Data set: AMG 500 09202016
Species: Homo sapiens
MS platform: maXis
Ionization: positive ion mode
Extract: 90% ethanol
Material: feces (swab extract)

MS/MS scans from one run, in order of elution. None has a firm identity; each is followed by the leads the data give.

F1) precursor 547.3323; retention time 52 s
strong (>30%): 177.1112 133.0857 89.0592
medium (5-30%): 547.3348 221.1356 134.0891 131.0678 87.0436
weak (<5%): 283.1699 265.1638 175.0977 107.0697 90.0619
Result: [M+H]+ of C24H50O13, probably dodecaethylene glycol, OCCOCCOCCOCCOCCOCCOCCOCCOCCOCCOCCOCCO. Estimated probability 0.70.
Ranked candidates for C24H50O13 [M+H]+: dodecaethylene glycol, OCCOCCOCCOCCOCCOCCOCCOCCOCCOCCOCCOCCO: 0.70; not listed: 0.30
Assigned peaks: 87.0436 C4H7O2+; 89.0592 C4H9O2+ (piece *CCOCCO); 133.0857 C6H13O3+ (piece *CCOCCOCCO); 177.1112 C8H17O4+ (piece *CCOCCOCCOCCO); 265.1638 C12H25O6+ (piece *CCOCCOCCOCCOCCOCCO); 547.3348 precursor

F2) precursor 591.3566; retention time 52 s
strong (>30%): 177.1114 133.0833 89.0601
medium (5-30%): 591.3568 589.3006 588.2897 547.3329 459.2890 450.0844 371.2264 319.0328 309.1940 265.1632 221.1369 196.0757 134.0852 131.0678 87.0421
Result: [M+H]+ of C26H54O14, probably HO-PEG13-OH, OCCOCCOCCOCCOCCOCCOCCOCCOCCOCCOCCOCCOCCO. A better scan would help confirm this. Estimated probability 0.79.
Ranked candidates for C26H54O14 [M+H]+: HO-PEG13-OH, OCCOCCOCCOCCOCCOCCOCCOCCOCCOCCOCCOCCOCCO: 0.79; not listed: 0.21
Assigned peaks: 89.0601 C4H9O2+ (piece *CCOCCO); 177.1114 C8H17O4+ (piece *CCOCCOCCOCCO); 265.1632 C12H25O6+ (piece *CCOCCOCCOCCOCCOCCO); 371.2264 C16H35O9+ (piece *OCCOCCOCCOCCOCCOCCOCCOCCO); 547.3329 C24H51O13+ loss of C2H4O; 591.3568 precursor

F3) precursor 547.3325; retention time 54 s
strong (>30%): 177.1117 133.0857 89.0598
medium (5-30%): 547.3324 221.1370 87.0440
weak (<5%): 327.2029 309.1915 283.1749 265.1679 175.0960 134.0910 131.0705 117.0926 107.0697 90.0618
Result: [M+H]+ of C24H50O13, probably dodecaethylene glycol, OCCOCCOCCOCCOCCOCCOCCOCCOCCOCCOCCOCCO. Estimated probability 0.71.
Ranked candidates for C24H50O13 [M+H]+: dodecaethylene glycol, OCCOCCOCCOCCOCCOCCOCCOCCOCCOCCOCCOCCO: 0.71; not listed: 0.29
Assigned peaks: 87.0440 C4H7O2+; 89.0598 C4H9O2+ (piece *CCOCCO); 133.0857 C6H13O3+ (piece *CCOCCOCCO); 175.0960 C8H15O4+; 177.1117 C8H17O4+ (piece *CCOCCOCCOCCO); 221.1370 C10H21O5+ (piece *CCOCCOCCOCCOCCO); 547.3324 precursor

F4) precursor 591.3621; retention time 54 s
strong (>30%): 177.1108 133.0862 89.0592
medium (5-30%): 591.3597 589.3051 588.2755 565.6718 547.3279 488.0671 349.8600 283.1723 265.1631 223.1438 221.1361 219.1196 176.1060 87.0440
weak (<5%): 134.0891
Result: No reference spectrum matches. No formula scored well. Small ions: 133.0862 C6H13O3+, 89.0592 C4H9O2+, 87.0440 C4H7O2+. Often a marker: 133.0862 (polyethylene glycol unit), 89.0592 (polyethylene glycol unit); isomers are possible.

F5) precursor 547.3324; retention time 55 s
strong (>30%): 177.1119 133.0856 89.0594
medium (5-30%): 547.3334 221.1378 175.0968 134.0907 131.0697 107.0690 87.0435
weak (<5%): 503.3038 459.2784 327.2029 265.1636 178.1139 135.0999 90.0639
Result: [M+H]+ of C24H50O13, probably dodecaethylene glycol, OCCOCCOCCOCCOCCOCCOCCOCCOCCOCCOCCOCCO. Estimated probability 0.71.
Ranked candidates for C24H50O13 [M+H]+: dodecaethylene glycol, OCCOCCOCCOCCOCCOCCOCCOCCOCCOCCOCCOCCO: 0.71; not listed: 0.29
Assigned peaks: 87.0435 C4H7O2+; 89.0594 C4H9O2+ (piece *CCOCCO); 131.0697 C6H11O3+; 133.0856 C6H13O3+ (piece *CCOCCOCCO); 175.0968 C8H15O4+; 177.1119 C8H17O4+ (piece *CCOCCOCCOCCO); 221.1378 C10H21O5+ (piece *CCOCCOCCOCCOCCO); 547.3334 precursor

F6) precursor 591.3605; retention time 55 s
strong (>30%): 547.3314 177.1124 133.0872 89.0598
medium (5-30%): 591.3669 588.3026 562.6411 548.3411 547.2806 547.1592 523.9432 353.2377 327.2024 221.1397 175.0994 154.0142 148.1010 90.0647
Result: Ion formula C26H55O14+; adduct and structure open. A better scan would help confirm this.

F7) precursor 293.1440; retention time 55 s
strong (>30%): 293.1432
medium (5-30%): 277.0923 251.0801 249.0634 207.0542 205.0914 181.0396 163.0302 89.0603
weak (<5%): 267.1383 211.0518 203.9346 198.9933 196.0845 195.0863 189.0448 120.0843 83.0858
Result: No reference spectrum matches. No formula scored well. Small ions: 83.0858 C6H11+.

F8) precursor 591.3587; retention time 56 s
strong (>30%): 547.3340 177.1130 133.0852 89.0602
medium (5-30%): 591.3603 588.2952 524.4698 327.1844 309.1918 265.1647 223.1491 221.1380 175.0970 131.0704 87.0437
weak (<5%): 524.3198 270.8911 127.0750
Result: [M+H]+ of C26H54O14, probably HO-PEG13-OH, OCCOCCOCCOCCOCCOCCOCCOCCOCCOCCOCCOCCOCCO. Estimated probability 0.88.
Ranked candidates for C26H54O14 [M+H]+: HO-PEG13-OH, OCCOCCOCCOCCOCCOCCOCCOCCOCCOCCOCCOCCOCCO: 0.88; not listed: 0.12
Assigned peaks: 87.0437 C4H7O2+; 89.0602 C4H9O2+ (piece *CCOCCO); 127.0750 C7H11O2+; 131.0704 C6H11O3+; 133.0852 C6H13O3+ (piece *CCOCCOCCO); 175.0970 C8H15O4+; 221.1380 C10H21O5+ (piece *CCOCCOCCOCCOCCO); 265.1647 C12H25O6+ (piece *CCOCCOCCOCCOCCOCCO); 591.3603 precursor

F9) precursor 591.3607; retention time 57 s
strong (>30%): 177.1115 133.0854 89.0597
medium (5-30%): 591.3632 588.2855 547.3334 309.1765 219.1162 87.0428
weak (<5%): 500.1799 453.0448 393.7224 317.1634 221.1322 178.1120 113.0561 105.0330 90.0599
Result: [M+H]+ of C26H54O14, probably HO-PEG13-OH, OCCOCCOCCOCCOCCOCCOCCOCCOCCOCCOCCOCCOCCO. A better scan would help confirm this. Estimated probability 0.87.
Ranked candidates for C26H54O14 [M+H]+: HO-PEG13-OH, OCCOCCOCCOCCOCCOCCOCCOCCOCCOCCOCCOCCOCCO: 0.87; not listed: 0.13
Assigned peaks: 89.0597 C4H9O2+ (piece *CCOCCO); 105.0330 C7H5O+; 133.0854 C6H13O3+ (piece *CCOCCOCCO); 177.1115 C8H17O4+ (piece *CCOCCOCCOCCO); 219.1162 C17H15+; 221.1322 C17H17+; 591.3632 precursor

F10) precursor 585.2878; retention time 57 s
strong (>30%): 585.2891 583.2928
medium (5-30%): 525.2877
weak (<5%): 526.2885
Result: Tentative composition C24H50KO13+. Another ion of the same compound would help confirm this.

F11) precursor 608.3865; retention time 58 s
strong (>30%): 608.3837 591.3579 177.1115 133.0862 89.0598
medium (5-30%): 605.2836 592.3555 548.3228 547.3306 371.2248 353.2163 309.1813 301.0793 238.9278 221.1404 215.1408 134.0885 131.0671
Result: [M+NH4]+ of C26H54O14, probably HO-PEG13-OH, OCCOCCOCCOCCOCCOCCOCCOCCOCCOCCOCCOCCOCCO. Likely class: Organooxygen compounds. Estimated probability 0.81.
Ranked candidates for C26H54O14 [M+NH4]+: HO-PEG13-OH, OCCOCCOCCOCCOCCOCCOCCOCCOCCOCCOCCOCCOCCO: 0.81; not listed: 0.19
Assigned peaks: 89.0598 C4H9O2+ (piece *CCOCCO); 133.0862 C6H13O3+ (piece *CCOCCOCCO); 177.1115 C8H17O4+ (piece *CCOCCOCCOCCO); 221.1404 C13H19NO2+•; 547.3306 C24H51O13+ (piece *OCCOCCOCCOCCOCCOCCOCCOCCOCCOCCOCCOCCO); 591.3579 C26H55O14+ loss of NH3; 608.3837 precursor

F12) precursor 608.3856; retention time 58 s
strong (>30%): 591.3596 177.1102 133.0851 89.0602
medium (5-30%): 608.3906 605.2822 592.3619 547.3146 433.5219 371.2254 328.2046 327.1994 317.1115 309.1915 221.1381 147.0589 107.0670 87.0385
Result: [M+NH4]+ of C26H54O14, probably HO-PEG13-OH, OCCOCCOCCOCCOCCOCCOCCOCCOCCOCCOCCOCCOCCO. Estimated probability 0.85.
Ranked candidates for C26H54O14 [M+NH4]+: HO-PEG13-OH, OCCOCCOCCOCCOCCOCCOCCOCCOCCOCCOCCOCCOCCO: 0.85; not listed: 0.15
Assigned peaks: 89.0602 C4H9O2+ (piece *CCOCCO); 133.0851 C6H13O3+ (piece *CCOCCOCCO); 221.1381 C10H21O5+ (piece *CCOCCOCCOCCOCCO); 328.2046 C24H26N+; 591.3596 C26H55O14+ loss of NH3; 608.3906 precursor

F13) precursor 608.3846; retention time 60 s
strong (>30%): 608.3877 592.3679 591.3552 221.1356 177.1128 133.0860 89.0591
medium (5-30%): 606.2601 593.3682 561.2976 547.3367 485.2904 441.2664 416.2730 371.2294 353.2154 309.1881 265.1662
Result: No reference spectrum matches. No formula scored well. Small ions: 133.0860 C6H13O3+, 89.0591 C4H9O2+. Often a marker: 133.0860 (polyethylene glycol unit), 89.0591 (polyethylene glycol unit); isomers are possible.

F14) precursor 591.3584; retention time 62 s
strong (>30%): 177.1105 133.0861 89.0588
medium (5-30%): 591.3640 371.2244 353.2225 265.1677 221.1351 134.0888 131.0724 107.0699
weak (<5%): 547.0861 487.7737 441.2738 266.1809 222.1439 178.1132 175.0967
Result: [M+H]+ of C26H54O14, probably HO-PEG13-OH, OCCOCCOCCOCCOCCOCCOCCOCCOCCOCCOCCOCCOCCO. A better scan would help confirm this. Estimated probability 0.79.
Ranked candidates for C26H54O14 [M+H]+: HO-PEG13-OH, OCCOCCOCCOCCOCCOCCOCCOCCOCCOCCOCCOCCOCCO: 0.79; not listed: 0.21
Assigned peaks: 89.0588 C4H9O2+ (piece *CCOCCO); 107.0699 C4H11O3+ (piece *OCCOCCO); 133.0861 C6H13O3+ (piece *CCOCCOCCO); 175.0967 C8H15O4+; 591.3640 precursor

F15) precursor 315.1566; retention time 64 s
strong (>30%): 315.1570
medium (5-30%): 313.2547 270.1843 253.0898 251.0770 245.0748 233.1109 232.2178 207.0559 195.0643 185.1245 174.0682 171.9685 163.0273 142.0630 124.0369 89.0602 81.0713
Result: Tentative composition C17H24NaO4+.
